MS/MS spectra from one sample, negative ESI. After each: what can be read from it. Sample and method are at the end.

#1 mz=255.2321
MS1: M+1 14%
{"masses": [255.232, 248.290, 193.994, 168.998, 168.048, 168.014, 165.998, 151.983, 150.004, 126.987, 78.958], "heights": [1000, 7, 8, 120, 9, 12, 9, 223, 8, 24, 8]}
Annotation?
Composition C16H31O2-; not identified further. RT = 11.0 min Collision energy 35.

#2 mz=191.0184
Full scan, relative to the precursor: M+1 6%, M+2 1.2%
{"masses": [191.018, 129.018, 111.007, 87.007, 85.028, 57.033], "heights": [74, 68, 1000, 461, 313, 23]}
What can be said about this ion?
Best ion formula, uncertain: C6H7O7-. This spectrum alone may not be enough to confirm it. RT = 10.9 min Collision energy 35.

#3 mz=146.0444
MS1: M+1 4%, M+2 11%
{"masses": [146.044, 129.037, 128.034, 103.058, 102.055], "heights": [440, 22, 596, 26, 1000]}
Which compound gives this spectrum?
Neutral losses: H2O to 128.034, CO2 to 102.055. RT = 10.7 min Collision energy 35.

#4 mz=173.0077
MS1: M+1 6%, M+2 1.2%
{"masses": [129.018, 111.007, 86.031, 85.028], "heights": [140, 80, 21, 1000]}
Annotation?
Composition C6H5O6-; not identified further. Another ion of the same compound would help confirm this. Some main peaks are unassigned, so the spectrum may be mixed. RT = 10.9 min Collision energy 35.

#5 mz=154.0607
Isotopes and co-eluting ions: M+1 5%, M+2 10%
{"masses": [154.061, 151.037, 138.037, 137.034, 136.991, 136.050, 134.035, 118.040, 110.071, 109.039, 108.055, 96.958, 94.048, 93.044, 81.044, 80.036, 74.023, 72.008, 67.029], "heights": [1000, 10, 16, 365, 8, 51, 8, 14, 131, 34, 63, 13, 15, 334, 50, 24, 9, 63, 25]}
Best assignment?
Best ion formula, uncertain: C6H8N3O2-. This spectrum alone may not be enough to confirm it. RT = 10.6 min Collision energy 35.

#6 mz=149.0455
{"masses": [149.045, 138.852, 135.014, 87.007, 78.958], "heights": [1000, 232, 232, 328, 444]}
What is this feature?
Best ion formula, uncertain: C5H9O5-. The spectrum may be mixed. RT = 10.6 min Collision energy 35.

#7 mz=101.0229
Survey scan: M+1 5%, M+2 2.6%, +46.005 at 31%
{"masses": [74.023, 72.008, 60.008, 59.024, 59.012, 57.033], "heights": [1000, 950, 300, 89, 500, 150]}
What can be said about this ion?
Neutral losses: C2H2O to 59.012, CO2 to 57.033. RT = 11.0 min Collision energy 35.

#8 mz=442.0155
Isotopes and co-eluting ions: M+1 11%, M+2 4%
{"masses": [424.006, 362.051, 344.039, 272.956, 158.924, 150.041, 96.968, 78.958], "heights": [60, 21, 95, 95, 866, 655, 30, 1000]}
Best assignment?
Likely Guanosine diphosphate, Nc1nc(=O)c2ncn(C3OC(COP(=O)(O)OP(=O)(O)O)C(O)C3O)c2[nH]1 (C10H15N5O11P2, [M-H]-). Some main peaks are unassigned, so the spectrum may be mixed. RT = 10.9 min Collision energy 35.

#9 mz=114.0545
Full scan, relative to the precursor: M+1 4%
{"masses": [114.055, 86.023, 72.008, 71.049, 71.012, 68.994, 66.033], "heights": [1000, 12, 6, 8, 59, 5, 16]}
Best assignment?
Neutral losses: C2H4 to 86.023, C3H6 to 72.008, HNCO to 71.049. RT = 10.8 min Collision energy 35.

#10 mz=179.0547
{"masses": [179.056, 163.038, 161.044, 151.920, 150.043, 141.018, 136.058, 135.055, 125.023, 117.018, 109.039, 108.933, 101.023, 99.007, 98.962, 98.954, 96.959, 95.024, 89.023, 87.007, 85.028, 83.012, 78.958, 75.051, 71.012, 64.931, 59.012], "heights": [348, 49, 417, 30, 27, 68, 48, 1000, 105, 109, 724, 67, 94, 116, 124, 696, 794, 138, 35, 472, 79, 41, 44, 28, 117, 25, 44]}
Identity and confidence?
Composition C6H11O6-; not identified further. Some main peaks are unassigned, so the spectrum may be mixed. The spectrum may be mixed. RT = 10.7 min Collision energy 35.

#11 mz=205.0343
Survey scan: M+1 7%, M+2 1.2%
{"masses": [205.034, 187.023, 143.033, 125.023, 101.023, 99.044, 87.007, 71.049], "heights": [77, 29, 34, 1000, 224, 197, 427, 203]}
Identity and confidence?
Best ion formula, uncertain: C7H9O7-. This spectrum alone may not be enough to confirm it. RT = 10.5 min Collision energy 35.

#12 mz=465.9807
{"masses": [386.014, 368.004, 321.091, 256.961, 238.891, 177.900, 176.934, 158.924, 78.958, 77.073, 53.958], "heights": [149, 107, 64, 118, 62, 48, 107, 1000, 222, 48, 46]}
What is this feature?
[M-H]- of C9H16N3O13P3; best candidate, uncertain: dCTP, Nc1ccn(C2CC(O)C(COP(=O)(O)OP(=O)(O)OP(=O)(O)O)O2)c(=O)n1. Some main peaks are unassigned, so the spectrum may be mixed. RT = 10.6 min Collision energy 35.

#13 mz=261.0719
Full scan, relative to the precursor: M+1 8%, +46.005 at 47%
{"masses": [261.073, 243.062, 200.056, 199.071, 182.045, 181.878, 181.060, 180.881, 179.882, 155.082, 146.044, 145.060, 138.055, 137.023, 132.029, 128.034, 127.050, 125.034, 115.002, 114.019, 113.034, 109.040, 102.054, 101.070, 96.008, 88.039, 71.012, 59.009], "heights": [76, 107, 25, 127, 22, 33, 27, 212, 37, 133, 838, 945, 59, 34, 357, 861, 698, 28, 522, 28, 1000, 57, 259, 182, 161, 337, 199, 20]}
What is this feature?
Neutral losses: H2O to 243.062, C5H7NO3 to 132.029. Fragments with one fitting formula: 145.060 C5H9N2O3-. RT = 10.8 min Collision energy 35.

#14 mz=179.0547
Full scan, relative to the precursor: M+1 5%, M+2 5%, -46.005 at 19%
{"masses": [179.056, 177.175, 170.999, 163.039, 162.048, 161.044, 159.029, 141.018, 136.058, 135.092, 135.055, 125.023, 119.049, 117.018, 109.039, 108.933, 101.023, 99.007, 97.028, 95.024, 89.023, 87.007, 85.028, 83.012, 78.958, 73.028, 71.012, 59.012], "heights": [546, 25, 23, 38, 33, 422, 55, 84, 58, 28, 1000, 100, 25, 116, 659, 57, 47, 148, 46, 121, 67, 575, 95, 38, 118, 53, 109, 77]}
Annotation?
Composition C6H11O6-; not identified further. Some main peaks are unassigned, so the spectrum may be mixed. RT = 10.3 min Collision energy 35.

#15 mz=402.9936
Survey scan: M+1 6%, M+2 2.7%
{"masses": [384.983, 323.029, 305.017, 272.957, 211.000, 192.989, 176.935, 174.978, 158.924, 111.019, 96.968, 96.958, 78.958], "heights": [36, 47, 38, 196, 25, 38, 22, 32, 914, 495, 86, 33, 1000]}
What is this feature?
Composition C9H13N2O12P2-; not identified further. Some main peaks are unassigned, so the spectrum may be mixed. RT = 10.9 min Collision energy 35.

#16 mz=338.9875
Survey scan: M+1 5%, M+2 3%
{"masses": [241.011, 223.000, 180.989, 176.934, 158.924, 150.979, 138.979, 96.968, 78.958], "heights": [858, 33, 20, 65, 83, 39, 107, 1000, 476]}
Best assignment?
Best ion formula, uncertain: C6H13O12P2-. This spectrum alone may not be enough to confirm it. Some main peaks are unassigned, so the spectrum may be mixed. RT = 11.1 min Collision energy 35.

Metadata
Organism: Saccharomyces cerevisiae
Instrument: Thermo Q Exactive Orbitrap
Genotype: wild type
Medium: yeast Synthetic Complete Medium
Extract: 80% methanol
Material: yeast cells
Project: A pathogenic role for histone H3 copper reductase activity in a yeast model of Friedreich’s Ataxia
